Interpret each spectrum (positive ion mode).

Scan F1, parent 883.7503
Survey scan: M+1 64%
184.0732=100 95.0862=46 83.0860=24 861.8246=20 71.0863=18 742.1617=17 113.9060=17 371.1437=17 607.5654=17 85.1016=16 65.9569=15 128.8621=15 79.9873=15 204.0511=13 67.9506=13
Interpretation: Low-mass fragments fit 95.0862 C7H11+, 85.1016 C6H13+, 83.0860 C6H11+, 71.0863 C5H11+. Formula: undetermined. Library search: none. RT = 12.1 min Collision energy 30.

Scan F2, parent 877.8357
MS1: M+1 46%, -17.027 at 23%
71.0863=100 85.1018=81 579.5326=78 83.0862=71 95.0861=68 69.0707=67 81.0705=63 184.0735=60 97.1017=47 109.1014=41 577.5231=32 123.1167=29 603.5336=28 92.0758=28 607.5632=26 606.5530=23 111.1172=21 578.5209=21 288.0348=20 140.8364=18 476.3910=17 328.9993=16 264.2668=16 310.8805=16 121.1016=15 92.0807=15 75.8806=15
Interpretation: Low-mass fragments fit 123.1167 C9H15+, 121.1016 C9H13+, 111.1172 C8H15+, 109.1014 C8H13+, 97.1017 C7H13+, 95.0861 C7H11+, 85.1018 C6H13+, 83.0862 C6H11+, 81.0705 C6H9+, 71.0863 C5H11+, 69.0707 C5H9+. Formula: undetermined. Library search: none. RT = 12.1 min Collision energy 30.

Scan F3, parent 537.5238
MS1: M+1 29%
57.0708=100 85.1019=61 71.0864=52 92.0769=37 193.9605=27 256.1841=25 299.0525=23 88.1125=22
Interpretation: Low-mass fragments fit 88.1125 C5H14N+, 85.1019 C6H13+, 71.0864 C5H11+, 57.0708 C4H9+. Formula: undetermined. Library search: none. RT = 12.2 min Collision energy 30.

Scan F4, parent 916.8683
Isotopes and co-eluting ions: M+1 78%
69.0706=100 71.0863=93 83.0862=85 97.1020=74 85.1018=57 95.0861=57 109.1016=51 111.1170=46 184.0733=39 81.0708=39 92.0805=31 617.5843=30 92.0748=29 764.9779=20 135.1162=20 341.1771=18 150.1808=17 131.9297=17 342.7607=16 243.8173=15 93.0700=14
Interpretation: Low-mass fragments fit 111.1170 C8H15+, 109.1016 C8H13+, 97.1020 C7H13+, 95.0861 C7H11+, 93.0700 C7H9+, 85.1018 C6H13+, 83.0862 C6H11+, 81.0708 C6H9+, 71.0863 C5H11+, 69.0706 C5H9+. Formula: undetermined. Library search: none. RT = 12.2 min Collision energy 30.

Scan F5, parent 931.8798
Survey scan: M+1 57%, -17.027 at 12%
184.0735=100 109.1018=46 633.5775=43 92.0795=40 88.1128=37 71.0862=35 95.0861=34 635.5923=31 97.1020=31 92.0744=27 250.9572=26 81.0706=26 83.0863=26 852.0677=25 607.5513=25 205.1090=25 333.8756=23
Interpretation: Low-mass fragments fit 109.1018 C8H13+, 97.1020 C7H13+, 95.0861 C7H11+, 88.1128 C5H14N+, 83.0863 C6H11+, 81.0706 C6H9+, 71.0862 C5H11+. Formula: undetermined. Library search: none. RT = 12.3 min Collision energy 30.

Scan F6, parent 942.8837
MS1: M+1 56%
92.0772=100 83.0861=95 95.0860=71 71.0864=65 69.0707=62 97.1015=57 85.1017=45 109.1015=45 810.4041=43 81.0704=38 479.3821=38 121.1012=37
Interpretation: Best ion formula, uncertain: C61H116NO5+. RT = 12.3 min Collision energy 30.
Peak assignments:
  121.1012 C9H13+
  109.1015 C8H13+
  97.1015 C7H13+
  95.0860 C7H11+
  85.1017 C6H13+
  83.0861 C6H11+
  81.0704 C6H9+
  71.0864 C5H11+
  69.0707 C5H9+

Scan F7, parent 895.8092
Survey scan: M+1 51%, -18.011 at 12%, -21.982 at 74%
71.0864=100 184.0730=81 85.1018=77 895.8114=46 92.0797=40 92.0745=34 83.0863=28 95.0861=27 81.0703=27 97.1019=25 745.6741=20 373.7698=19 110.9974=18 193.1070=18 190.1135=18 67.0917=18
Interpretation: Low-mass fragments fit 97.1019 C7H13+, 95.0861 C7H11+, 85.1018 C6H13+, 83.0863 C6H11+, 81.0703 C6H9+, 71.0864 C5H11+. Formula: undetermined. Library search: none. RT = 12.3 min Collision energy 30.

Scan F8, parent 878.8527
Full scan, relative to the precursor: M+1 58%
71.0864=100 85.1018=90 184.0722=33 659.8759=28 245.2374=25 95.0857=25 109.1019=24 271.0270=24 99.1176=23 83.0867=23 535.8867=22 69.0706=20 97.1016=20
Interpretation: Low-mass fragments fit 109.1019 C8H13+, 99.1176 C7H15+, 97.1016 C7H13+, 95.0857 C7H11+, 85.1018 C6H13+, 71.0864 C5H11+, 69.0706 C5H9+. Formula: undetermined. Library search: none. RT = 12.3 min Collision energy 30.

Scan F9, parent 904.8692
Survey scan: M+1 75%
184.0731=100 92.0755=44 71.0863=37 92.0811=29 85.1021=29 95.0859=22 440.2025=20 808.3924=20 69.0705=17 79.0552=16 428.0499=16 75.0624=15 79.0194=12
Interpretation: Low-mass fragments fit 95.0859 C7H11+, 85.1021 C6H13+, 79.0552 C6H7+, 71.0863 C5H11+, 69.0705 C5H9+. Formula: undetermined. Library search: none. RT = 12.4 min Collision energy 30.

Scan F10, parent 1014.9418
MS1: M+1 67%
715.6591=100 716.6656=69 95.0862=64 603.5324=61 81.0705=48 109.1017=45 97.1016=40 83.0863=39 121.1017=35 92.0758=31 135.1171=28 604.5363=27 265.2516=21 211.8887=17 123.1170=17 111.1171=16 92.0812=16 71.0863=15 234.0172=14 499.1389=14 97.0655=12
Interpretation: The ion is C65H124NO6+. RT = 12.4 min Collision energy 30.

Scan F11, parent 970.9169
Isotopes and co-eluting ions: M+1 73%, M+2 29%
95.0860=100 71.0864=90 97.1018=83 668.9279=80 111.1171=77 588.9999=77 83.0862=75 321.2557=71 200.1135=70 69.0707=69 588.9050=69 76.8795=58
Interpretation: Best ion formula, uncertain: C63H120NO5+. RT = 12.4 min Collision energy 30.
Peak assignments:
  111.1171 C8H15+
  97.1018 C7H13+
  95.0860 C7H11+
  83.0862 C6H11+
  71.0864 C5H11+
  69.0707 C5H9+

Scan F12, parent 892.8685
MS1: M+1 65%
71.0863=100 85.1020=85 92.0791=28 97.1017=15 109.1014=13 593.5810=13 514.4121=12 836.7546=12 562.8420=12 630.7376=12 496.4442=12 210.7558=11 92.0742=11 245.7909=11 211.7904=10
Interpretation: Likely formula C57H110O5 ([M+NH4]+, ion C57H114NO5+). RT = 12.4 min Collision energy 30.
Peak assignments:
  109.1014 C8H13+
  97.1017 C7H13+
  85.1020 C6H13+
  71.0863 C5H11+

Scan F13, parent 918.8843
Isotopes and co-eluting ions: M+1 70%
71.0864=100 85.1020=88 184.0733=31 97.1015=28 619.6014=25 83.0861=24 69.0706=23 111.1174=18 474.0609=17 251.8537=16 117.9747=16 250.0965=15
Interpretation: Low-mass fragments fit 111.1174 C8H15+, 97.1015 C7H13+, 85.1020 C6H13+, 83.0861 C6H11+, 71.0864 C5H11+, 69.0706 C5H9+. Formula: undetermined. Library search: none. RT = 12.4 min Collision energy 30.

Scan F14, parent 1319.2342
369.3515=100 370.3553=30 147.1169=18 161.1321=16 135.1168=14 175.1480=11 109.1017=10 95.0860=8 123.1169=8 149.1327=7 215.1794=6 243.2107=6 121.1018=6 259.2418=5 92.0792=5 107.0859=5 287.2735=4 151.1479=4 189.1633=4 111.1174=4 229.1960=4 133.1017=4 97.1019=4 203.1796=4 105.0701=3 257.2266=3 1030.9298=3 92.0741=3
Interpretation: Low-mass fragments fit 149.1327 C11H17+, 147.1169 C11H15+, 135.1168 C10H15+, 123.1169 C9H15+, 121.1018 C9H13+, 109.1017 C8H13+, 95.0860 C7H11+. Formula: undetermined. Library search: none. RT = 12.5 min Collision energy 30.

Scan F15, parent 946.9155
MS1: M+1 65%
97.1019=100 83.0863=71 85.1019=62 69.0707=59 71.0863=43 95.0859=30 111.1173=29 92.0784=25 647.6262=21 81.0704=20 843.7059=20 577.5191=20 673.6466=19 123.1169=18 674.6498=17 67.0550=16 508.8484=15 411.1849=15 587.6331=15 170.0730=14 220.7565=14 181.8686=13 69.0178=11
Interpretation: Best ion formula, uncertain: C61H120NO5+. This scan alone may not settle the call. RT = 12.5 min Collision energy 30.
Peak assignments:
  674.6498 C44H84NO3+
  577.5191 C37H69O4+
  170.0730 C12H10O+•
  123.1169 C9H15+
  111.1173 C8H15+
  97.1019 C7H13+
  95.0859 C7H11+
  85.1019 C6H13+
  83.0863 C6H11+
  81.0704 C6H9+
  71.0863 C5H11+
  69.0707 C5H9+
  67.0550 C5H7+

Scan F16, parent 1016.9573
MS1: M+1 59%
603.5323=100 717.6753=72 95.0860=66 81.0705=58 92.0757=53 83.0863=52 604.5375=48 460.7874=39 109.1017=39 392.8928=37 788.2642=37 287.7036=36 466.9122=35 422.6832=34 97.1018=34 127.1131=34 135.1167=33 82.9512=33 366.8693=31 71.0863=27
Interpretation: The ion is C65H126NO6+. RT = 12.6 min Collision energy 30.

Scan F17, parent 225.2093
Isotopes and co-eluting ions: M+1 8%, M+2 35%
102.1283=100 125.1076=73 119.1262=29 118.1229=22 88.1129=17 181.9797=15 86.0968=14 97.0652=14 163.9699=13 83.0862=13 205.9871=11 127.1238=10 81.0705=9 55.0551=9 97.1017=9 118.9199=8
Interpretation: Low-mass fragments fit 127.1238 C7H15N2+, 125.1076 C7H13N2+, 102.1283 C6H16N+, 88.1129 C5H14N+, 86.0968 C5H12N+. Formula: undetermined. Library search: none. RT = 12.7 min Collision energy 30.

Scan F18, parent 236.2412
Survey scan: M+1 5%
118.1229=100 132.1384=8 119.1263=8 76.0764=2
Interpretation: Formula: undetermined. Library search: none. RT = 12.9 min Collision energy 30.

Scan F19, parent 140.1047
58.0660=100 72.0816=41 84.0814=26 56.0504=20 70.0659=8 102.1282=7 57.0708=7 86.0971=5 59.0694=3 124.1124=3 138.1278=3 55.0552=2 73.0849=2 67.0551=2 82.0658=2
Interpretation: Best ion formula, uncertain: C6H15NNaO+. The spectrum may be mixed. RT = 13.0 min Collision energy 30.
Candidates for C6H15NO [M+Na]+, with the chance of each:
  N,N-Diethylethanolamine, CCN(CC)CCO 10%
  not listed 90%
Peak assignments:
  86.0971 C5H12N+ (loss of CH3NaO)
  84.0814 C5H10N+ (loss of CH5NaO)
  72.0816 C4H10N+ (loss of C2H5NaO)
  70.0659 C4H8N+ (loss of C2H7NaO)
  58.0660 C3H8N+ (loss of C3H7NaO)
  57.0708 C4H9+ (loss of C2H6NNaO)
  56.0504 C3H6N+ (loss of C3H9NaO)

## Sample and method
Species: Homo sapiens
Acquired on: Thermo Q Exactive Orbitrap
Study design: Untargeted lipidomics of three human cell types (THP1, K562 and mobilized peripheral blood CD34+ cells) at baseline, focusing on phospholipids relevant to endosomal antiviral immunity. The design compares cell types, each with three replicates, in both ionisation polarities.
Genotype: IFITM3 overexpression
Material: cultured cells
Strain: THP1
This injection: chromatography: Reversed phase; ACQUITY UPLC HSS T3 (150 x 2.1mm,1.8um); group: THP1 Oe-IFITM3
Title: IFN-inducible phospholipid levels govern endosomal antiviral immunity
